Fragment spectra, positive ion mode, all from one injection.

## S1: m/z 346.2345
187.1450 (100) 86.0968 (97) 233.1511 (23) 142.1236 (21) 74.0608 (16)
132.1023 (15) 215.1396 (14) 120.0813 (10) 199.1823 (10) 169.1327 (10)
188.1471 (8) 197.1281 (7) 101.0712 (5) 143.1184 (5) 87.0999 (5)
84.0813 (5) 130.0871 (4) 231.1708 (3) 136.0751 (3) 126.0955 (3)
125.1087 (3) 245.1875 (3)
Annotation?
Tentatively Thr-Leu-Ile, CCC(C)C(NC(=O)C(CC(C)C)NC(=O)C(N)C(C)O)C(=O)O or a related isomer (C16H31N3O5, [M+H]+). Likely class: Polypeptides. Confidence 0.52. Observed at 207 s.
Fragment ions: 233.1511 C10H21N2O4+; 215.1396 C10H19N2O3+; 199.1823 C11H23N2O+; 197.1281 C10H17N2O2+; 187.1450 C9H19N2O2+; 143.1184 C7H15N2O+; 142.1236 C8H16NO+; 132.1023 C6H14NO2+; 120.0813 C8H10N+; 101.0712 C4H9N2O+; 86.0968 C5H12N+; 84.0813 C5H10N+; 74.0608 C3H8NO+

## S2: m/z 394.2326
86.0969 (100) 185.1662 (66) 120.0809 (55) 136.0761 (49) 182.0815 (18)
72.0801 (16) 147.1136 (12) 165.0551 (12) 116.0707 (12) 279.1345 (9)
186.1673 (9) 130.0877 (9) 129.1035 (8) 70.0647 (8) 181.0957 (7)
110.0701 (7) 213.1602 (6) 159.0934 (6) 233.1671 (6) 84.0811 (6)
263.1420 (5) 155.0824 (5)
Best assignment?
Tentatively Leu-Val-Tyr, CC(C)CC(N)C(=O)NC(C(=O)NC(Cc1ccc(O)cc1)C(=O)O)C(C)C or a related isomer (C20H31N3O5, [M+H]+). Likely class: Polypeptides. Confidence 0.51. Observed at 187 s.
Fragment ions: 279.1345 C14H19N2O4+; 233.1671 C14H21N2O+; 213.1602 C11H21N2O2+; 185.1662 C10H21N2O+; 182.0815 C9H12NO3+; 165.0551 C9H9O3+; 159.0934 C10H11N2+; 155.0824 C7H11N2O2+; 147.1136 C6H15N2O2+; 136.0761 C8H10NO+; 130.0877 C6H12NO2+; 129.1035 C6H13N2O+; 120.0809 C8H10N+; 116.0707 C5H10NO2+; 86.0969 C5H12N+; 84.0811 C5H10N+; 72.0801 C4H10N+; 70.0647 C4H8N+

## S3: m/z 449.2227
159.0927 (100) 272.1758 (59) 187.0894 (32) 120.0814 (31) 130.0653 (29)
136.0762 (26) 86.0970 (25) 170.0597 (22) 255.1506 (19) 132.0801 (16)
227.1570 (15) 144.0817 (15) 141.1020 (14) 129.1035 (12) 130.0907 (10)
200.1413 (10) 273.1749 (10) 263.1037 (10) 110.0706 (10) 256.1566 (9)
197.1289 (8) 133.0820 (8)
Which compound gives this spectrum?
Tentatively CCC(C)C(NC(=O)C(N)Cc1c[nH]c2ccccc12)C(=O)NC(CCSC)C(=O)O or a related isomer (C22H32N4O4S, [M+H]+). Confidence 0.52. Observed at 237 s.
Fragment ions: 273.1749 C12H25N4OS+; 272.1758 C16H22N3O+; 263.1037 C13H15N2O4+; 200.1413 C9H18N3O2+; 197.1289 C10H17N2O2+; 187.0894 C8H15N2OS+; 159.0927 C10H11N2+; 144.0817 C10H10N+; 141.1020 C7H13N2O+; 136.0762 C8H10NO+; 132.0801 C9H10N+; 130.0653 C9H8N+; 129.1035 C6H13N2O+; 120.0814 C8H10N+; 110.0706 C5H8N3+; 86.0970 C5H12N+
Candidates for C22H32N4O4S [M+H]+, with the chance of each: 15% CSCCC(NC(=O)C(CC(C)C)NC(=O)C(N)Cc1c[nH]c2ccccc12)C(=O)O; 14% CCC(C)C(NC(=O)C(N)Cc1c[nH]c2ccccc12)C(=O)NC(CCSC)C(=O)O; 71% none of these

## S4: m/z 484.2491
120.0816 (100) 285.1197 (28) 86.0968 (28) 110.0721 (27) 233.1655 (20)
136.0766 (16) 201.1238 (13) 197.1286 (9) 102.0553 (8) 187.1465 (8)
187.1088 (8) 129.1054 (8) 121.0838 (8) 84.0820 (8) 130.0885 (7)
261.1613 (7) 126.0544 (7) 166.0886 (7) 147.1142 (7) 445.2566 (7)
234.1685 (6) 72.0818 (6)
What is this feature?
Low-mass fragments fit 120.0816 C8H10N+, 102.0553 C4H8NO2+, 86.0968 C5H12N+, 84.0820 C5H10N+, 72.0818 C4H10N+. Often a marker: 120.0816 (phenylalanine immonium), 86.0968 (leucine or isoleucine immonium); isomers are possible. Observed at 219 s.

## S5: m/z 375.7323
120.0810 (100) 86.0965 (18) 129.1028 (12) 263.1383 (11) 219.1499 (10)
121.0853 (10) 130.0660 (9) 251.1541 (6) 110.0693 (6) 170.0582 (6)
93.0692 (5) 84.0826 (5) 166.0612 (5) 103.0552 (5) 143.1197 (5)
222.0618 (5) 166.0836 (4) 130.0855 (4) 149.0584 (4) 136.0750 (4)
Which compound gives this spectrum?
Low-mass fragments fit 130.0660 C9H8N+, 120.0810 C8H10N+, 86.0965 C5H12N+. Often a marker: 120.0810 (phenylalanine immonium), 86.0965 (leucine or isoleucine immonium); isomers are possible. Observed at 235 s.

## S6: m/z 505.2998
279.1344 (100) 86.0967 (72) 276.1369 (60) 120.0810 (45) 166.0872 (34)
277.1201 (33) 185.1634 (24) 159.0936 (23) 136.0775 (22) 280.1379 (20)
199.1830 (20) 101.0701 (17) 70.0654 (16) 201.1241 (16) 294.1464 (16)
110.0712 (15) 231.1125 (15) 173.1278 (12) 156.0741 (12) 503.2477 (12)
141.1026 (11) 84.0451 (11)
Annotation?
Low-mass fragments fit 136.0775 C8H10NO+, 120.0810 C8H10N+, 101.0701 C4H9N2O+, 86.0967 C5H12N+, 84.0451 C4H6NO+, 70.0654 C4H8N+. Often a marker: 136.0775 (tyrosine immonium), 120.0810 (phenylalanine immonium), 86.0967 (leucine or isoleucine immonium); isomers are possible. Observed at 216 s.

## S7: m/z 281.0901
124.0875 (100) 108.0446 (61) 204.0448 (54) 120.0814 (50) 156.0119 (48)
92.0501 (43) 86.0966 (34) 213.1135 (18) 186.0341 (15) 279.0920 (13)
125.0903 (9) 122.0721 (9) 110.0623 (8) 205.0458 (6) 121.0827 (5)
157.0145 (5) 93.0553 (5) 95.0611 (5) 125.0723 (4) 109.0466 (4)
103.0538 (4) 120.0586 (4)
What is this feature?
Low-mass fragments fit 120.0814 C8H10N+, 92.0501 C6H6N+, 86.0966 C5H12N+. Often a marker: 120.0814 (phenylalanine immonium), 86.0966 (leucine or isoleucine immonium); isomers are possible. Observed at 197 s.

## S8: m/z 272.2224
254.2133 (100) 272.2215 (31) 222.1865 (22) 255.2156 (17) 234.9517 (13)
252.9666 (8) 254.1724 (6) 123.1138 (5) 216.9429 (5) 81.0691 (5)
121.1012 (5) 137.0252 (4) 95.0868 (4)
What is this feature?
[M+H]+ of C15H29NO3; best candidate, uncertain: COC(=O)CCCCCCCC1CCC(O)C(C)N1. Confidence 0.53. Observed at 235 s.
Fragment ions: 272.2215 precursor; 254.2133 C15H28NO2+ loss of H2O; 222.1865 C14H24NO+ loss of CH6O2; 121.1012 C9H13+; 95.0868 C7H11+; 81.0691 C6H9+
Candidates for C15H29NO3 [M+H]+, with the chance of each: 53% COC(=O)CCCCCCCC1CCC(O)C(C)N1; 47% none of these

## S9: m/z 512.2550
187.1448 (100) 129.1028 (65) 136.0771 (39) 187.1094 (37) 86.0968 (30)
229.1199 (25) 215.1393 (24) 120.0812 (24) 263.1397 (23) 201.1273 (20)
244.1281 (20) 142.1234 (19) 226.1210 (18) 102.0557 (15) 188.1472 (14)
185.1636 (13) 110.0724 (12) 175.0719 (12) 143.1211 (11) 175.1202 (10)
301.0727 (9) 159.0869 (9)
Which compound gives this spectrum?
Low-mass fragments fit 136.0771 C8H10NO+, 120.0812 C8H10N+, 102.0557 C4H8NO2+, 86.0968 C5H12N+. Often a marker: 136.0771 (tyrosine immonium), 120.0812 (phenylalanine immonium), 86.0968 (leucine or isoleucine immonium); isomers are possible. Observed at 195 s.

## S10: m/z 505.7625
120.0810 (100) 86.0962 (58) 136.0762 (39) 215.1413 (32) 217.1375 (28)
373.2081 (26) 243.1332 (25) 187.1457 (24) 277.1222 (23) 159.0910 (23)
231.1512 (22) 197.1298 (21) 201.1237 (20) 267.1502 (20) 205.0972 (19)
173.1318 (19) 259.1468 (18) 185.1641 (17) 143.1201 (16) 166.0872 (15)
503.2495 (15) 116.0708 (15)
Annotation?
Low-mass fragments fit 120.0810 C8H10N+, 116.0708 C5H10NO2+, 86.0962 C5H12N+. Often a marker: 120.0810 (phenylalanine immonium), 86.0962 (leucine or isoleucine immonium); isomers are possible. Observed at 224 s.

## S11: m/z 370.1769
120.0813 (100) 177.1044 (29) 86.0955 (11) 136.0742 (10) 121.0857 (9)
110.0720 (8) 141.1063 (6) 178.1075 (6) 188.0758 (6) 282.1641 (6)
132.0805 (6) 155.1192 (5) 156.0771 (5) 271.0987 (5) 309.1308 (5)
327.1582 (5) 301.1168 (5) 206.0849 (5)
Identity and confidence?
Best ion formula, uncertain: C20H24N3O4+. Confidence 0.72. Observed at 229 s.
Fragment ions: 271.0987 C16H15O4+ loss of C4H9N3; 177.1044 C10H13N2O+; 156.0771 C6H10N3O2+; 155.1192 C8H15N2O+; 132.0805 C9H10N+; 120.0813 C8H10N+; 110.0720 C5H8N3+; 86.0955 C5H12N+
Candidates for C20H23N3O4 [M+H]+, with the chance of each: 17% Gly-Phe-Phe, NCC(=O)NC(Cc1ccccc1)C(=O)NC(Cc1ccccc1)C(=O)O; 4% Phe-Phe-Gly, NC(Cc1ccccc1)C(=O)NC(Cc1ccccc1)C(=O)NCC(=O)O; 79% none of these

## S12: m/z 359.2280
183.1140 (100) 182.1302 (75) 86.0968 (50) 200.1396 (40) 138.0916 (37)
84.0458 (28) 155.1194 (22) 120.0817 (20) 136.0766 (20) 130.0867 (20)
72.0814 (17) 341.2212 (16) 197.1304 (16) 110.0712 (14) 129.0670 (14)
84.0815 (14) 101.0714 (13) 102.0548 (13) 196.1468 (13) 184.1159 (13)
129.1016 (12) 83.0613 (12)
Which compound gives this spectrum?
Tentatively Gln-Val-Leu, CC(C)CC(NC(=O)C(NC(=O)C(N)CCC(N)=O)C(C)C)C(=O)O or a related isomer (C16H30N4O5, [M+H]+). Confidence 0.51. Observed at 178 s.
Fragment ions: 341.2212 C16H29N4O4+ loss of H2O; 200.1396 C9H18N3O2+; 197.1304 C10H17N2O2+; 183.1140 C9H15N2O2+; 182.1302 C9H16N3O+; 155.1194 C8H15N2O+; 138.0916 C8H12NO+; 136.0766 C8H10NO+; 130.0867 C6H12NO2+; 129.1016 C6H13N2O+; 129.0670 C5H9N2O2+; 120.0817 C8H10N+; 110.0712 C5H8N3+; 102.0548 C4H8NO2+; 101.0714 C4H9N2O+; 86.0968 C5H12N+; 84.0815 C5H10N+; 84.0458 C4H6NO+; 83.0613 C4H7N2+; 72.0814 C4H10N+
Candidates for C16H30N4O5 [M+H]+, with the chance of each: 28% Gln-Val-Leu, CC(C)CC(NC(=O)C(NC(=O)C(N)CCC(N)=O)C(C)C)C(=O)O; 8% Gln-Val-Ile, CCC(C)C(NC(=O)C(NC(=O)C(N)CCC(N)=O)C(C)C)C(=O)O; 64% none of these

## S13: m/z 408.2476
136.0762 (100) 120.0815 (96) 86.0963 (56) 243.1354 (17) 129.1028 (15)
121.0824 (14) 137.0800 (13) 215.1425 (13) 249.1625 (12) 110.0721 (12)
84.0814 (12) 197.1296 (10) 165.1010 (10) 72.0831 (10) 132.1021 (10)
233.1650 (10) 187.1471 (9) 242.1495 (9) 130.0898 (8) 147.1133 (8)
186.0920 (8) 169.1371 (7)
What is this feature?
Tentatively Neurotensin 11-13, CCC(C)C(NC(=O)C(N)Cc1ccc(O)cc1)C(=O)NC(CC(C)C)C(=O)O or a related isomer (C21H33N3O5, [M+H]+). Confidence 0.50. Observed at 223 s.
Fragment ions: 249.1625 C14H21N2O2+; 243.1354 C11H19N2O4+; 242.1495 C11H20N3O3+; 233.1650 C14H21N2O+; 197.1296 C10H17N2O2+; 186.0920 C12H12NO+; 147.1133 C6H15N2O2+; 136.0762 C8H10NO+; 132.1021 C6H14NO2+; 129.1028 C6H13N2O+; 120.0815 C8H10N+; 110.0721 C5H8N3+; 86.0963 C5H12N+; 84.0814 C5H10N+

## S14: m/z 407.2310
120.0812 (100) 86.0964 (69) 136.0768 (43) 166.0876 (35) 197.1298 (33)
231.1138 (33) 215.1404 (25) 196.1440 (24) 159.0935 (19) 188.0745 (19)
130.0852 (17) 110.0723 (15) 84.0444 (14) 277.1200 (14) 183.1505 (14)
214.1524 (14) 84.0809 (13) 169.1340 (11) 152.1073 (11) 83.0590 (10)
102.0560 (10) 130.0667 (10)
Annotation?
Tentatively Gln-Leu-Phe, CC(C)CC(NC(=O)C(N)CCC(N)=O)C(=O)NC(Cc1ccccc1)C(=O)O or a related isomer (C20H30N4O5, [M+H]+). Likely class: Polypeptides. Confidence 0.52. Observed at 217 s.
Fragment ions: 277.1200 C14H17N2O4+; 231.1138 C13H15N2O2+; 215.1404 C10H19N2O3+; 197.1298 C10H17N2O2+; 196.1440 C10H18N3O+; 183.1505 C10H19N2O+; 169.1340 C9H17N2O+; 166.0876 C9H12NO2+; 159.0935 C10H11N2+; 152.1073 C9H14NO+; 136.0768 C8H10NO+; 130.0667 C9H8N+; 120.0812 C8H10N+; 110.0723 C5H8N3+; 102.0560 C4H8NO2+; 86.0964 C5H12N+; 84.0809 C5H10N+; 84.0444 C4H6NO+

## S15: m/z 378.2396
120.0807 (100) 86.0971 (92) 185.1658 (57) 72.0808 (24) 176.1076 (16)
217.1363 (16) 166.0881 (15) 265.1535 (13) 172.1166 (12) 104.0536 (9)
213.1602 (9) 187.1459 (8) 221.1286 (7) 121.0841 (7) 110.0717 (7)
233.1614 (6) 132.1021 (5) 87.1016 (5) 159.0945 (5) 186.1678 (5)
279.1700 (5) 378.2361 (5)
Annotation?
Tentatively Val-Ile-Phe, CCC(C)C(NC(=O)C(N)C(C)C)C(=O)NC(Cc1ccccc1)C(=O)O or a related isomer (C20H31N3O4, [M+H]+). Likely class: Polypeptides. Confidence 0.52. Observed at 223 s.
Fragment ions: 378.2361 precursor; 279.1700 C15H23N2O3+ loss of C5H9NO; 221.1286 C12H17N2O2+; 217.1363 C13H17N2O+; 213.1602 C11H21N2O2+; 187.1459 C9H19N2O2+; 185.1658 C10H21N2O+; 176.1076 C11H14NO+; 166.0881 C9H12NO2+; 132.1021 C6H14NO2+; 120.0807 C8H10N+; 110.0717 C5H8N3+; 86.0971 C5H12N+; 72.0808 C4H10N+
Candidates for C20H31N3O4 [M+H]+, with the chance of each: 19% Val-Leu-Phe, CC(C)CC(NC(=O)C(N)C(C)C)C(=O)NC(Cc1ccccc1)C(=O)O; 8% Val-Ile-Phe, CCC(C)C(NC(=O)C(N)C(C)C)C(=O)NC(Cc1ccccc1)C(=O)O; 73% none of these

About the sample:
Sample origin: Mus musculus
MS platform: maXis
Preparation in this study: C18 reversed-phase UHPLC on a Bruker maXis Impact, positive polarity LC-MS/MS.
Study design: Mouse samples analysed by C18 reversed-phase LC-MS/MS in 96-well plate format as part of a SEED project.
Method: C18 reversed-phase UHPLC, positive mode, maXis Impact
Study: SEED - select analysis files
